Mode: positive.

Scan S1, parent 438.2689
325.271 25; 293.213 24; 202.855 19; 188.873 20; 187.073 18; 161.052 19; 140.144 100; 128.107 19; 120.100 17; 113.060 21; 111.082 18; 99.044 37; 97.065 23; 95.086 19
Small ions: 140.144 C9H18N+, 95.086 C7H11+. tR 5.9 min.

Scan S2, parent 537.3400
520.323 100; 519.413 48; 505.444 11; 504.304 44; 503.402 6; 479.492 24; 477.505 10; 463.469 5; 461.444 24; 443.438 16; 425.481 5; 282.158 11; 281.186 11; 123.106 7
Reads as siloxane background ion. This scan alone may not settle the call. Confidence 0.93. tR 6.2 min.

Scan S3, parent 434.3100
399.983 5; 389.221 5; 333.192 100 (C16H29O7+); 139.111 6 (C9H15O+); 125.095 7 (C8H13O+); 123.081 11 (C8H11O+); 121.100 6 (C9H13+); 113.060 11 (C6H9O2+); 111.080 8 (C7H11O+); 109.101 5 (C8H13+); 101.060 8 (C5H9O2+); 99.080 12 (C6H11O+); 99.044 10 (C5H7O2+); 97.065 13 (C6H9O+)
Tentative composition C22H44NO7+. Confidence 0.51. tR 6.5 min.

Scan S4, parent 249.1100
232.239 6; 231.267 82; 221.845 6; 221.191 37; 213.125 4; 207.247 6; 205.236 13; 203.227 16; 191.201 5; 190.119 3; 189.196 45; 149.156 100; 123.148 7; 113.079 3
The ion is C14H17O4+. This scan alone may not settle the call. Much of the strong signal is not assigned to this ion. tR 5.9 min.

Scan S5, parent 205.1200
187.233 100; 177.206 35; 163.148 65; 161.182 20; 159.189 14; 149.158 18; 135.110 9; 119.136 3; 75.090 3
Tentative composition C13H17O2+. This scan alone may not settle the call. Much of the strong signal is not assigned to this ion. tR 6.5 min.

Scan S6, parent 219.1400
219.138 100 (C14H19O2+ precursor); 201.127 12 (C14H17O+); 201.091 17; 191.107 8 (C12H15O2+); 191.070 13; 177.127 3 (C12H17O+); 177.091 3 (C11H13O2+); 175.112 2 (C12H15O+); 173.096 30 (C12H13O+); 173.060 2; 163.075 4 (C10H11O2+); 149.060 15 (C9H9O2+); 147.081 3 (C10H11O+); 145.065 14 (C10H9O+)
Likely formula C14H18O2 ([M+H]+, ion C14H19O2+). Confidence 0.82. tR 6.4 min.

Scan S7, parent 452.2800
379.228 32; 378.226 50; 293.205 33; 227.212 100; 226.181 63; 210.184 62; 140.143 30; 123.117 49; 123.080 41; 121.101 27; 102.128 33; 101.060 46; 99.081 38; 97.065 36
Small ions: 140.143 C9H18N+, 123.117 C9H15+, 121.101 C9H13+, 102.128 C6H16N+. tR 6.6 min.

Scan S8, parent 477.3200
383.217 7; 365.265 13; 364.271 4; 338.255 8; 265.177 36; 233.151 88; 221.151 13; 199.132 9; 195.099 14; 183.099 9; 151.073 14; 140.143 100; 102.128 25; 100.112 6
Small ions: 140.143 C9H18N+, 102.128 C6H16N+, 100.112 C6H14N+. tR 6.3 min.

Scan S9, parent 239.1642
222.185 26; 221.153 33 (C14H21O2+); 182.154 65; 179.143 100 (C12H19O+); 161.133 23 (C12H17+); 151.148 28 (C11H19+); 139.112 26 (C9H15O+); 137.096 27 (C9H13O+); 125.096 23 (C8H13O+); 123.080 97 (C8H11O+); 121.101 33 (C9H13+); 113.060 29 (C6H9O2+); 109.101 25 (C8H13+); 95.086 27 (C7H11+)
Likely formula C14H22O3 ([M+H]+, ion C14H23O3+). Confidence 0.82. tR 5.9 min.

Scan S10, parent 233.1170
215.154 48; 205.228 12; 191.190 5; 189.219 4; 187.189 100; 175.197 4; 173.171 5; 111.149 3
The ion is C14H17O3+. This scan alone may not settle the call. Much of the strong signal is not assigned to this ion. tR 5.8 min.

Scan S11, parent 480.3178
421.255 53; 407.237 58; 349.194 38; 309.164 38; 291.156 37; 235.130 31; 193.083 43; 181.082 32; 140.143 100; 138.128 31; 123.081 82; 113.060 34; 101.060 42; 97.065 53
Small ions: 140.143 C9H18N+, 138.128 C9H16N+. tR 6.0 min.

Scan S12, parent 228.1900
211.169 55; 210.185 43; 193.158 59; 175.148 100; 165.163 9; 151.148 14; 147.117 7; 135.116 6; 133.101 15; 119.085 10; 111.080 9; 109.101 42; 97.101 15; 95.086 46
Unassigned. tR 6.4 min.

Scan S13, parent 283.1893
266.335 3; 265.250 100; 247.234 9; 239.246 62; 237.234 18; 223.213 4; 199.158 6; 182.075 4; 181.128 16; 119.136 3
Tentative composition C16H27O4+. This scan alone may not settle the call. Much of the strong signal is not assigned to this ion. tR 6.4 min.

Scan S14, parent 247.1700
247.169 100 (C16H23O2+ precursor); 229.159 10 (C16H21O+); 229.122 5; 219.138 6 (C14H19O2+); 217.122 5 (C14H17O2+); 205.158 4 (C14H21O+); 201.127 7 (C14H17O+); 189.127 7 (C13H17O+); 189.091 9 (C12H13O2+); 187.112 4 (C13H15O+); 173.096 3 (C12H13O+); 149.060 14 (C9H9O2+); 135.080 6 (C9H11O+); 125.060 4 (C7H9O2+)
Likely formula C16H22O2 ([M+H]+, ion C16H23O2+). Confidence 0.75. tR 6.2 min.

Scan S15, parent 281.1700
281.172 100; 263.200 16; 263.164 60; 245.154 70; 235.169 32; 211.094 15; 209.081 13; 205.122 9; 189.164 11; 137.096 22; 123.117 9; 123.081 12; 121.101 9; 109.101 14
Small ions: 123.117 C9H15+, 121.101 C9H13+, 109.101 C8H13+. tR 6.3 min.

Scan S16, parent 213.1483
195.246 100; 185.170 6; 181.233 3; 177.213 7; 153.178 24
The ion is C12H21O3+. This scan alone may not settle the call. Much of the strong signal is not assigned to this ion. tR 6.1 min.

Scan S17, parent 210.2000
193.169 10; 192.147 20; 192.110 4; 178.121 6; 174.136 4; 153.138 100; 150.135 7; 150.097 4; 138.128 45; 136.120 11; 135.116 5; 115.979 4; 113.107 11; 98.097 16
Not annotated. tR 6.4 min.

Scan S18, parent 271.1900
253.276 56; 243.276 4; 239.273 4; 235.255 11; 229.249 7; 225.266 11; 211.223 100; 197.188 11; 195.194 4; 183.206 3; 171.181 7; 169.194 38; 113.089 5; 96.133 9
Tentative composition C15H27O4+. This scan alone may not settle the call. Much of the strong signal is not assigned to this ion. tR 5.9 min.

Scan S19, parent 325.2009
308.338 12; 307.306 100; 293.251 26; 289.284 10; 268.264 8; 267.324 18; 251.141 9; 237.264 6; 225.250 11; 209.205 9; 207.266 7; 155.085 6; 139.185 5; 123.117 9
The ion is C18H29O5+. This scan alone may not settle the call. Much of the strong signal is not assigned to this ion. tR 5.8 min.

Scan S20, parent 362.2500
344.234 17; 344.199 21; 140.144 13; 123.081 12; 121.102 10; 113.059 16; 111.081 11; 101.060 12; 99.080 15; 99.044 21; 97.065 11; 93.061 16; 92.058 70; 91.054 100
Small ions: 140.144 C9H18N+, 121.102 C9H13+, 91.054 C7H7+. Commonly read as 91.054 (benzyl or tropylium), though other structures fit. tR 6.3 min.

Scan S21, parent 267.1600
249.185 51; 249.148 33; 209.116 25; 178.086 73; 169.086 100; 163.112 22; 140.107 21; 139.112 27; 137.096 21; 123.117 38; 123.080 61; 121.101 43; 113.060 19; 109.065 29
Small ions: 123.117 C9H15+, 121.101 C9H13+. tR 6.5 min.

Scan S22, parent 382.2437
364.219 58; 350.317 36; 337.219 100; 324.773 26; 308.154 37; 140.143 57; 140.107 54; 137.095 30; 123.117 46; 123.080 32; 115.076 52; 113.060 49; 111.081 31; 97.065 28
Small ions: 140.143 C9H18N+, 123.117 C9H15+. tR 5.8 min.

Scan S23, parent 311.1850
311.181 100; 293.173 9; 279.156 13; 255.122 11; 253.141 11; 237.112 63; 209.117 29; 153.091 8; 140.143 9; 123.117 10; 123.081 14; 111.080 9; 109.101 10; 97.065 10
Precursor loses C4H8 to 255.122. Small ions: 140.143 C9H18N+, 123.117 C9H15+, 109.101 C8H13+. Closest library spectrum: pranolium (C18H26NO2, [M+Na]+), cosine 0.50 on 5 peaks; too weak to name it. tR 5.9 min.

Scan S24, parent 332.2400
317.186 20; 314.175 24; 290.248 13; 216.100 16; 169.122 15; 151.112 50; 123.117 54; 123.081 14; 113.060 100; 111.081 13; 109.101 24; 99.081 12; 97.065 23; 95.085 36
Small ions: 123.117 C9H15+, 109.101 C8H13+, 99.081 C6H11O+, 95.085 C7H11+. Formula candidates: C17H34NO5+ (75% of fragment height). tR 5.9 min.

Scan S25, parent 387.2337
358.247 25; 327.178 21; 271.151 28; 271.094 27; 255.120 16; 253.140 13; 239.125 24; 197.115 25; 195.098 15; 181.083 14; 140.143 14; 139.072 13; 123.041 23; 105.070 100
Small ions: 140.143 C9H18N+, 105.070 C8H9+. tR 6.6 min.

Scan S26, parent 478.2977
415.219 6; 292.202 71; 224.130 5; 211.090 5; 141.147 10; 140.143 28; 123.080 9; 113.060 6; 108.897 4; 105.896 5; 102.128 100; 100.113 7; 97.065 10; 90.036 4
Small ions: 140.143 C9H18N+, 113.060 C6H9O2+, 102.128 C6H16N+, 100.113 C6H14N+. Formula candidates: C27H44NO4S+ (78% of fragment height). tR 6.5 min.

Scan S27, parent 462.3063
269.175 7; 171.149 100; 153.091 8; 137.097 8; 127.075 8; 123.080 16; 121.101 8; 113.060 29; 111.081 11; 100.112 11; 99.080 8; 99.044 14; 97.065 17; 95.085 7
Small ions: 137.097 C9H13O+, 121.101 C9H13+, 100.112 C6H14N+, 95.085 C7H11+. tR 6.0 min.

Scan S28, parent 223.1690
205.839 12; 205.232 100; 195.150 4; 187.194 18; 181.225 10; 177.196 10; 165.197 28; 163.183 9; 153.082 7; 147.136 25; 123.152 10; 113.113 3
The ion is C14H23O2+. This scan alone may not settle the call. Much of the strong signal is not assigned to this ion. tR 6.1 min.

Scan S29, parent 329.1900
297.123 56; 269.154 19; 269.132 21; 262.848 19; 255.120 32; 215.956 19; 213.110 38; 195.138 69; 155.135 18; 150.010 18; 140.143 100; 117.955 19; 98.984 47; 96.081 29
Small ions: 140.143 C9H18N+, 96.081 C6H10N+. tR 6.5 min.

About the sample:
Species: Homo sapiens
MS platform: LTQ Orbitrap Velos
Run details: time: 12 h; material: primary human airway epithelial cells; treatment: mock infection; method: lipidomics LC-MS/MS positive mode, HSS T3 column, LTQ Orbitrap Velos
Study: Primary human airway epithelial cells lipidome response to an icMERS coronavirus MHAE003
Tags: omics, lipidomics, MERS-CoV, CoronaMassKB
